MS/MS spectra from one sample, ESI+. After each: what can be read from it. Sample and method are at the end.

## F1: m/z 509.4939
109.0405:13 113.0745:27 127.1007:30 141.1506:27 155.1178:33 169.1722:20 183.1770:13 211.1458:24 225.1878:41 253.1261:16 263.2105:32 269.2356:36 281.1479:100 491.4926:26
Tentative composition C33H65O3+. A better scan would help confirm this. Much of the strong signal is not assigned to this ion. Eluted at 1403 s.

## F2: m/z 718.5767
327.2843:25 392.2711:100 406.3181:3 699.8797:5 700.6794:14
Tentative composition C40H81NO7P+. (p = 0.86). Eluted at 1403 s.

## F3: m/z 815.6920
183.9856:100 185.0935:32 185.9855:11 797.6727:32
Tentative composition C47H94N2O6P+. The selected precursor is its M+2 isotope peak. Eluted at 1405 s.

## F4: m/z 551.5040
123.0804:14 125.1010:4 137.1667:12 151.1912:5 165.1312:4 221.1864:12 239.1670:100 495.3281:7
Ion formula C35H67O4+; adduct and structure open. A better scan would help confirm this. Much of the strong signal is not assigned to this ion. Eluted at 1405 s.

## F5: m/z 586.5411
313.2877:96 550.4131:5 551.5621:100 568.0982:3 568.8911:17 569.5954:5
Tentative composition C35H72NO5+. A better scan would help confirm this. Much of the strong signal is not assigned to this ion. Eluted at 1406 s.

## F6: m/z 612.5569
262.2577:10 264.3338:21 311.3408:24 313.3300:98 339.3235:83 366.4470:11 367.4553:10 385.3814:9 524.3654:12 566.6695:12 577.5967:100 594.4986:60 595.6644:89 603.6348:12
Tentative composition C37H74NO5+. Eluted at 1406 s.

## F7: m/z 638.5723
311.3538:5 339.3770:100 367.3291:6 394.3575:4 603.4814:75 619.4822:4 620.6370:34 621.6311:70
Tentative composition C39H76NO5+. A better scan would help confirm this. Much of the strong signal is not assigned to this ion. Eluted at 1411 s.

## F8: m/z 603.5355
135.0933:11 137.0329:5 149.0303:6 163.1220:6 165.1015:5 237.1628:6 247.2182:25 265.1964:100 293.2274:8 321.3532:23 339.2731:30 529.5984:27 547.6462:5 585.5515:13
Tentative composition C39H71O4+. A better scan would help confirm this. (p = 0.84). Eluted at 1412 s.
Peak formulas, by exact mass: 265.1964: C20H25+; 293.2274: C22H29+; 321.3532: C23H45+

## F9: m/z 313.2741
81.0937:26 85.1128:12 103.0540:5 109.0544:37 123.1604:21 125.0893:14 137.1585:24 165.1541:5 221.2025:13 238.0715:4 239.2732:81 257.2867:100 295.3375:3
Tentative composition C19H37O3+. A better scan would help confirm this. Much of the strong signal is not assigned to this ion. Eluted at 1415 s.

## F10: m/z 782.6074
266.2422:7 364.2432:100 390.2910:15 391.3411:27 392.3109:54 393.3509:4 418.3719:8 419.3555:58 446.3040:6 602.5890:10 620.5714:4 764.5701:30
Tentative composition C45H85NO7P+. Eluted at 1415 s.

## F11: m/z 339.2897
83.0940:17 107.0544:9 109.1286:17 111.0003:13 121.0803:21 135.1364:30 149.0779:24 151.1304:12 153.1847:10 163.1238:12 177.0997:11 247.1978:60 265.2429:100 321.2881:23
Tentative composition C21H39O3+. A better scan would help confirm this. Much of the strong signal is not assigned to this ion. Eluted at 1417 s.

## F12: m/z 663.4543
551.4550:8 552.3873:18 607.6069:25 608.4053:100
Ion formula C42H64O4P+; adduct and structure open. A better scan would help confirm this. Much of the strong signal is not assigned to this ion. Eluted at 1418 s.

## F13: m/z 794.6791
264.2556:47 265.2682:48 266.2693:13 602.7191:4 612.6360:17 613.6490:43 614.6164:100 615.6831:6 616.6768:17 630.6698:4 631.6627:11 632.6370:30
Ion formula C48H90NO7+; adduct and structure open. The selected precursor is its M+2 isotope peak. Eluted at 1422 s.

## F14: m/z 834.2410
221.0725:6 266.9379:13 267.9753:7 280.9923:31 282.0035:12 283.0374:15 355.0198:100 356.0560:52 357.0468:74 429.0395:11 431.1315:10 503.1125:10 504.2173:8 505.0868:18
Likely siloxane background ion. A better scan would help confirm this. (p = 0.93). Eluted at 1423 s.

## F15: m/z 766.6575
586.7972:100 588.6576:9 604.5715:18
Tentative composition C46H88NO7+. Much of the strong signal is not assigned to this ion. Eluted at 1423 s.

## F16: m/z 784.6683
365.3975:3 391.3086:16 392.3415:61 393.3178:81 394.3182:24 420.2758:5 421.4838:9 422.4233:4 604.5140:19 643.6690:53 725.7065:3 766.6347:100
A weak lead: HexCer 40:0;O3, C46H91NO9, [M+H-H2O]+. (p = 0.52). Eluted at 1424 s.
Peak formulas, by exact mass: 391.3086: C24H41NO3+•; 393.3178: C28H41O+; 420.2758: C24H38NO5+; 766.6347: C46H86O8+•

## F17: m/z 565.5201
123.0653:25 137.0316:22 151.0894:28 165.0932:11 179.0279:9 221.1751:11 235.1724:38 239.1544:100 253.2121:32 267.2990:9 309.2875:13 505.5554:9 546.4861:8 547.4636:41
Ion formula C36H69O4+; adduct and structure open. A better scan would help confirm this. Much of the strong signal is not assigned to this ion. Eluted at 1425 s.

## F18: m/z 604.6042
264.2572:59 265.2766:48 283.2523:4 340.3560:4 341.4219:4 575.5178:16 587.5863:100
Ion formula C40H78NO2+; adduct and structure open. A better scan would help confirm this. Eluted at 1426 s.

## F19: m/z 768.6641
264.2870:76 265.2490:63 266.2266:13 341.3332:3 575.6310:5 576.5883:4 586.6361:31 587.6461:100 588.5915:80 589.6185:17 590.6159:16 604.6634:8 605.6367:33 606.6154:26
Ion formula C46H88NO7+; adduct and structure open. The selected precursor is its M+2 isotope peak. Eluted at 1427 s.

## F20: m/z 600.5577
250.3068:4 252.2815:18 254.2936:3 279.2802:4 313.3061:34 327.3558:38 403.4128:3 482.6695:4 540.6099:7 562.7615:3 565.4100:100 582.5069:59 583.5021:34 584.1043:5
Tentative composition C36H74NO5+. Much of the strong signal is not assigned to this ion. Eluted at 1427 s.

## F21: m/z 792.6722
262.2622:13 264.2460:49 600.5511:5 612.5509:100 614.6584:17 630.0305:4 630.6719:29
Likely the lipid HexCer 42:2;O2 (C48H91NO8, [M+H-H2O]+). A better scan would help confirm this. (p = 0.71). Eluted at 1428 s.
Peak formulas, by exact mass: 612.5509: C41H72O3+•

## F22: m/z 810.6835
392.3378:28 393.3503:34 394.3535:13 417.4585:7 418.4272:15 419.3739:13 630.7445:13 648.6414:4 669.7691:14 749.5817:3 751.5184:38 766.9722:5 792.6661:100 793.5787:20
Tentative composition C48H92NO8+. Eluted at 1428 s.

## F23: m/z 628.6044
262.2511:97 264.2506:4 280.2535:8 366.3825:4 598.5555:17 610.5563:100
Tentative composition C42H78NO2+. A better scan would help confirm this. Eluted at 1429 s.

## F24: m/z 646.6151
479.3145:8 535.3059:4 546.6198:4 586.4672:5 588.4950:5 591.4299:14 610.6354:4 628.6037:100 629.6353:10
Tentative composition C42H80NO3+. (p = 0.81). Eluted at 1430 s.
Ranked candidates for C42H79NO3 [M+H]+: 3,4,5-tridodecoxyaniline, CCCCCCCCCCCCOc1cc(N)cc(OCCCCCCCCCCCC)c1OCCCCCCCCCCCC 0.05; not listed 0.95
Peak formulas, by exact mass: 628.6037: C42H78NO2+ (H2O lost)

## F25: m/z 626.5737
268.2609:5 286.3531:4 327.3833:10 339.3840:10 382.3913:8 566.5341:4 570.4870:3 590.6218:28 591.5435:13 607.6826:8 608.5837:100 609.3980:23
Tentative composition C38H76NO5+. Much of the strong signal is not assigned to this ion. Eluted at 1430 s.

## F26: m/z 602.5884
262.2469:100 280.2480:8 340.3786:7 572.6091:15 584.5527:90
Ion formula C40H76NO2+; adduct and structure open. A better scan would help confirm this. Much of the strong signal is not assigned to this ion. Eluted at 1432 s.

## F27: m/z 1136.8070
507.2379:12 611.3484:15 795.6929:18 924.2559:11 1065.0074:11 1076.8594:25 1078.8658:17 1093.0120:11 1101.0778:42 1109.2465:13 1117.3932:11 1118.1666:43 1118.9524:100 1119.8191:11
Tentative composition C60H114NO18+. A better scan would help confirm this. Eluted at 1434 s.

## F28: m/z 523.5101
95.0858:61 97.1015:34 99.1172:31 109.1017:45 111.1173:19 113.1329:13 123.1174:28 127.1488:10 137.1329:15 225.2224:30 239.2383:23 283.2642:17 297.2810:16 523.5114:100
Tentative composition C34H67O3+. Another ion of the same compound would help confirm this. (p = 0.89). Eluted at 1435 s.
Peak formulas, by exact mass: 95.0858: C7H11+; 97.1015: C7H13+; 99.1172: C7H15+; 109.1017: C8H13+; 111.1173: C8H15+; 113.1329: C8H17+; 123.1174: C9H15+; 127.1488: C9H19+; 137.1329: C10H17+; 225.2224: C15H29O+; 239.2383: C16H31O+; 283.2642: C18H35O2+; 297.2810: C19H37O2+; 523.5114: C34H67O3+ (precursor)

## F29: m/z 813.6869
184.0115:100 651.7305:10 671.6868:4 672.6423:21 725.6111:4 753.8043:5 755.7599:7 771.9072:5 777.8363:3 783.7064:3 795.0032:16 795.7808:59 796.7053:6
Tentative composition C47H94N2O6P+. A better scan would help confirm this. Eluted at 1440 s.

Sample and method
Organism or sample type: Homo sapiens
Acquired on: LTQ Orbitrap Velos
Preparation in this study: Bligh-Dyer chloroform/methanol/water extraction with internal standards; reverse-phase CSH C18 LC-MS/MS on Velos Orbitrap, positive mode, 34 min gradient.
Sample: material: cells; time: 24 h; strain: HEK293T-ACE2; treatment: mock infection
Title: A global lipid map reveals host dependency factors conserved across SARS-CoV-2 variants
